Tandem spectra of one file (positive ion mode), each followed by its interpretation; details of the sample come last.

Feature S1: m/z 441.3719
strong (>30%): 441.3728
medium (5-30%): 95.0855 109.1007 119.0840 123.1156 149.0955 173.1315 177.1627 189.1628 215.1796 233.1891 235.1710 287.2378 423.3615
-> Losses from the precursor: H2O to 423.3615. [M+H]+ of C30H48O2; probably 11-oxo-alpha-amyrin, CC1CCC2(C)CCC3(C)C(=CC(=O)C4C5(C)CCC(O)C(C)(C)C5CCC43C)C2C1C or a near isomer. Class: Prenol lipids. Observed at 8.0 min.
Possible structures for C30H48O2 [M+H]+ (probability): 11-oxo-alpha-amyrin, CC1CCC2(C)CCC3(C)C(=CC(=O)C4C5(C)CCC(O)C(C)(C)C5CCC43C)C2C1C, p=32%; 11-oxo-beta-amyrin, CC1(C)CCC2(C)CCC3(C)C(=CC(=O)C4C5(C)CCC(O)C(C)(C)C5CCC43C)C2C1, p=25%; other, p=43%

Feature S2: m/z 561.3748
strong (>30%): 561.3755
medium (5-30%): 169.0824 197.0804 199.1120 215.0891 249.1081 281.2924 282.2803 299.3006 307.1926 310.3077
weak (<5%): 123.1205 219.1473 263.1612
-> Tentative composition C31H54NaO7+. This scan alone may not settle the call. Observed at 8.0 min.

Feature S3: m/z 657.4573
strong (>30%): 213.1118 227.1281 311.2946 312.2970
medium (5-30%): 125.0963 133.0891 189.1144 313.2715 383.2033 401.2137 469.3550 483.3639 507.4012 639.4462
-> Losses from the precursor: H2O to 639.4462. Tentative composition C36H65O10+. Observed at 8.1 min.

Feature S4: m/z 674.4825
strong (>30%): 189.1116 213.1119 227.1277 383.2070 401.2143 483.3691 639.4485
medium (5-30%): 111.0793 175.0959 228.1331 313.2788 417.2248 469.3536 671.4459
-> Losses from the precursor: H2O + NH3 to 639.4485. Ion formula C36H68NO10+; adduct and structure open. This scan alone may not settle the call. Observed at 8.1 min.

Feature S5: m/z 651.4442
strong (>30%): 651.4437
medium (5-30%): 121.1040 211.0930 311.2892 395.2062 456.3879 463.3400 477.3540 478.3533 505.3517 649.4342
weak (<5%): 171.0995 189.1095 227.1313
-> Tentative composition C35H64NaO9+. Observed at 8.1 min.
Possible structures for C35H64O9 [M+Na]+ (probability): CCCCCCCCCCCCC(O)C(O)CCC(O)C1CCC(CCCC(O)C(O)CCC(O)CC2=CC(C)OC2=O)O1, p=22%; other, p=78%

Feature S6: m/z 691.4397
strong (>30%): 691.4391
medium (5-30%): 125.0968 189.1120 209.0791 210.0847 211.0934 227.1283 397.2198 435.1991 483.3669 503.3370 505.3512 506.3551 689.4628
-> Tentative composition C37H64NaO10+. Observed at 8.1 min.

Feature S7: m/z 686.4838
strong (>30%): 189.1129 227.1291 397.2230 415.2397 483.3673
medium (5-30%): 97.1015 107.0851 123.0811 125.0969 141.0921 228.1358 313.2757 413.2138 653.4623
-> Tentative composition C37H68NO10+. Observed at 8.1 min.

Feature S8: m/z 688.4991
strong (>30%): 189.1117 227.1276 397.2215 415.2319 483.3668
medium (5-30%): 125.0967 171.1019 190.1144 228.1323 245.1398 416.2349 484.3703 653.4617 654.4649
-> Losses from the precursor: H2O + NH3 to 653.4617. Tentative composition C37H70NO10+. Observed at 8.1 min.

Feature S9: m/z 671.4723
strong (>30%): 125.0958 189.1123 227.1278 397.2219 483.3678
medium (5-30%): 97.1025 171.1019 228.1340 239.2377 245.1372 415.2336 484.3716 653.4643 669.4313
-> Losses from the precursor: H2O to 653.4643. Assigned ions: 483.3678 C28H51O6+, 397.2219 C21H33O7+, 227.1278 C12H19O4+, 189.1123 C9H17O4+. Tentative composition C37H67O10+. Observed at 8.2 min.

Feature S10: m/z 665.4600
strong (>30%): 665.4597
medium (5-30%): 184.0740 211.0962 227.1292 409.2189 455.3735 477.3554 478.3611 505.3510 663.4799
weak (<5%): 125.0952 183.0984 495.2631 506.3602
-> Unassigned. Observed at 8.2 min.

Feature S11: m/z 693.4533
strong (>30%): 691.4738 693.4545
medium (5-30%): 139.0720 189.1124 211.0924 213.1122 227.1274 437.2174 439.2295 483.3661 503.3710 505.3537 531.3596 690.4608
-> Ion formula C37H66NaO10+; adduct and structure open. Class: Glycerolipids. This scan alone may not settle the call. Observed at 8.2 min.

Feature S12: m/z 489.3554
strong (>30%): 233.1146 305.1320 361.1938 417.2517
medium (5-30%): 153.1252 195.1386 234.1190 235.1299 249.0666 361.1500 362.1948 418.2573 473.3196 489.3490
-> Peaks explained: 235.1299 C12H20NaO3+, 233.1146 C12H18NaO3+, 153.1252 C8H18NaO+. Tentative composition C28H50NaO5+. Some main peaks are unassigned, so the spectrum may be mixed. Observed at 8.3 min.

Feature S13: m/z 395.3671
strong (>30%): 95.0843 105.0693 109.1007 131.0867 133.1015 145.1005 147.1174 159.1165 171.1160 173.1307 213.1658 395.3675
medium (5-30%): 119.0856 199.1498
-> Likely formula C29H50O2 ([M+H-2H2O]+, ion C29H47+). Class: Steroids and steroid derivatives. Observed at 8.3 min.
Possible structures for C29H50O2 [M+H-2H2O]+ (probability): Ikshusterol, CCC(CCC(C)C1CCC2C3C(O)C=C4CC(O)CCC4(C)C3CCC12C)C(C)C, p=18%; CC(C)C(C)CCC(C)C1(C)CCC2C3C(O)C=C4CC(O)CCC4(C)C3CCC21C, p=4%; other, p=78%

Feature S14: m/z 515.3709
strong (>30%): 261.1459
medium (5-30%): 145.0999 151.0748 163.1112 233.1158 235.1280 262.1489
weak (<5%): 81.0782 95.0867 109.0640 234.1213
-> Tentative composition C32H51O5+. The call may need more than this one scan. Observed at 8.4 min.

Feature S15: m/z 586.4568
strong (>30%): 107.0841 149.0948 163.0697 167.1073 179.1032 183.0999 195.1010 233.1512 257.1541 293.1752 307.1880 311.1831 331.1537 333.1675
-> Unknown. Observed at 8.4 min.

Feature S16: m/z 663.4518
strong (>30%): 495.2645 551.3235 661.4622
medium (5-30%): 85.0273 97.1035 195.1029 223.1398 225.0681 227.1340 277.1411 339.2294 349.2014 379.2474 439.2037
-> Ion formula C42H64O4P+; adduct and structure open. This scan alone may not settle the call. Observed at 8.4 min.

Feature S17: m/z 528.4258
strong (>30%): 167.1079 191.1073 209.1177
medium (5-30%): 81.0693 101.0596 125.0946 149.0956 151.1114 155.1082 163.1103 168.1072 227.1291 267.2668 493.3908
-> Main product ions: 209.1177 C12H17O3+, 191.1073 C12H15O2+. Likely formula C30H54O6 ([M+NH4]+, ion C30H58NO6+). Observed at 8.4 min.

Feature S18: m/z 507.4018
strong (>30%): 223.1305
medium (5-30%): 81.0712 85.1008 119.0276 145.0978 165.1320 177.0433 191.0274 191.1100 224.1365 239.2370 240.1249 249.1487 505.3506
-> Fragments with one fitting formula: 85.1008 C6H13+. Observed at 8.4 min.

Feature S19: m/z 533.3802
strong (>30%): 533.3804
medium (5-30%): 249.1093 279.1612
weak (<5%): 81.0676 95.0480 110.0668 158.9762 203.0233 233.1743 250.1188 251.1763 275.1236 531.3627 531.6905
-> Ion formula C30H54NaO6+; adduct and structure open. This ion alone may not settle the call. Observed at 8.4 min.

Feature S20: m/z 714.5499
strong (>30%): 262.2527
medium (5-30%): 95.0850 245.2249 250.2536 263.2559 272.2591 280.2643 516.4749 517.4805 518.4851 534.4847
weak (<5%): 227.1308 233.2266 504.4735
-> Losses from the precursor: C6H12O6 to 534.4847. Tentatively the lipid HexCer 34:2;O3 (C40H75NO9, [M+H]+). Observed at 8.5 min.

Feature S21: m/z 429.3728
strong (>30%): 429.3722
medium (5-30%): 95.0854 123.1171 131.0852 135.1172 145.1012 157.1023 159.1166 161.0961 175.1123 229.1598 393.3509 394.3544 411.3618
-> Losses from the precursor: H2O to 411.3618, 2 H2O to 393.3509. Fragments: 411.3618 C29H47O+, 393.3509 C29H45+, 175.1123 C12H15O+, 159.1166 C12H15+. [M+H]+ of C29H48O2; a weak lead is CCC(CCC(C)C1CCC2C3C(=O)C=C4CC(O)CCC4(C)C3CCC12C)C(C)C or something close to it. Observed at 8.5 min.
Possible structures for C29H48O2 [M+H]+ (probability): CCC(CCC(C)C1CCC2C3C(=O)C=C4CC(O)CCC4(C)C3CCC12C)C(C)C, p=24%; 6alpha-hydroxystigmast-4-en-3-one, CCC(CCC(C)C1CCC2C3CC(O)C4=CC(=O)CCC4(C)C3CCC12C)C(C)C, p=10%; CCC(CCC(C)C1CCC2C3C(C=O)=C4CC(O)CCC4(C)C3CCC12C)C(C)C, p=5%; other, p=61%

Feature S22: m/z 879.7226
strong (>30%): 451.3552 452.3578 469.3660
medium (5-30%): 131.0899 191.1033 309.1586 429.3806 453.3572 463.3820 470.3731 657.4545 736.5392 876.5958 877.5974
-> Tentative composition C58H96NaO4+. This scan alone may not settle the call. Observed at 8.5 min.

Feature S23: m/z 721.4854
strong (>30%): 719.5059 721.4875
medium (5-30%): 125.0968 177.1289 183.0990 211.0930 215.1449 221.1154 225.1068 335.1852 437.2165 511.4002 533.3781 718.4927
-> Fragments with one fitting formula: 125.0968 C8H13O+. Observed at 8.6 min.

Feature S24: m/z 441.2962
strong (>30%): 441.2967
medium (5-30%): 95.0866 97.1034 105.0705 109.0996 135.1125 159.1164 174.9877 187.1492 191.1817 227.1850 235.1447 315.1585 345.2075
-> Ion formula C26H42NaO4+; adduct and structure open. This scan alone may not settle the call. Observed at 8.6 min.

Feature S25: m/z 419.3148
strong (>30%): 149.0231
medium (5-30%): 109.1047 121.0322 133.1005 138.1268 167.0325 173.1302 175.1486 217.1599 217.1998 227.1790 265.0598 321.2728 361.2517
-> Main product ions: 217.1599 C15H21O+, 175.1486 C13H19+, 149.0231 C8H5O3+, 133.1005 C10H13+. Likely formula C26H42O4 ([M+H]+, ion C26H43O4+). Class: Benzene and substituted derivatives. Observed at 8.6 min.

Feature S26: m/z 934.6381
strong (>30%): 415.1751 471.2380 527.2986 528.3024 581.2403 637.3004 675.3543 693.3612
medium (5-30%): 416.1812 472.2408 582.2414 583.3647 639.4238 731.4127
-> Likely CC(C)(C)c1cc(CCC(=O)OCC(CO)(COC(=O)CCc2cc(C(C)(C)C)c(O)c(C(C)(C)C)c2)COC(=O)CCc2cc(C(C)(C)C)c(O)c(C(C)(C)C)c2)cc(C(C)(C)C)c1O (C56H84O10, [M+NH4]+). This scan alone may not settle the call. Observed at 8.6 min.
Possible structures for C56H84O10 [M+NH4]+ (probability): CC(C)(C)c1cc(CCC(=O)OCC(CO)(COC(=O)CCc2cc(C(C)(C)C)c(O)c(C(C)(C)C)c2)COC(=O)CCc2cc(C(C)(C)C)c(O)c(C(C)(C)C)c2)cc(C(C)(C)C)c1O, p=70%; other, p=30%

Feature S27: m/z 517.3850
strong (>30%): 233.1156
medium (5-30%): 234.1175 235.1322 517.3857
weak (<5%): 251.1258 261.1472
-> Fragments: 251.1258 C12H20NaO4+, 235.1322 C14H19O3+, 233.1156 C12H18NaO3+. Likely formula C30H54O5 ([M+Na]+, ion C30H54NaO5+). Observed at 8.7 min.

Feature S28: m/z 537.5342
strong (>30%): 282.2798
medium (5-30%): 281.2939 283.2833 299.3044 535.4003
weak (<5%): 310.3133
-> [M+H]+ of C34H68N2O2; a weak lead is N-[2-(hexadecanoylamino)ethyl]hexadecanamide, CCCCCCCCCCCCCCCC(=O)NCCNC(=O)CCCCCCCCCCCCCCC or something close to it. Observed at 8.7 min.
Possible structures for C34H68N2O2 [M+H]+ (probability): N-[2-(hexadecanoylamino)ethyl]hexadecanamide, CCCCCCCCCCCCCCCC(=O)NCCNC(=O)CCCCCCCCCCCCCCC, p=65%; other, p=35%

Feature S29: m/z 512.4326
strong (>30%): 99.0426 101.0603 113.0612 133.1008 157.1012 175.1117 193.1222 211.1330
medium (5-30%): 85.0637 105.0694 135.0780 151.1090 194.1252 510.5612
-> Tentative composition C30H58NO5+. Observed at 8.7 min.

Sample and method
Sample origin: Homo sapiens
MS platform: maXis
Clinical group: transplant recipients, chronic illness
Time: lab visit
Side: Right
Material: hand skin swab
Method: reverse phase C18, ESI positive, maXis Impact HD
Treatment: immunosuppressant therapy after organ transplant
Extract: methanol 100%
Title: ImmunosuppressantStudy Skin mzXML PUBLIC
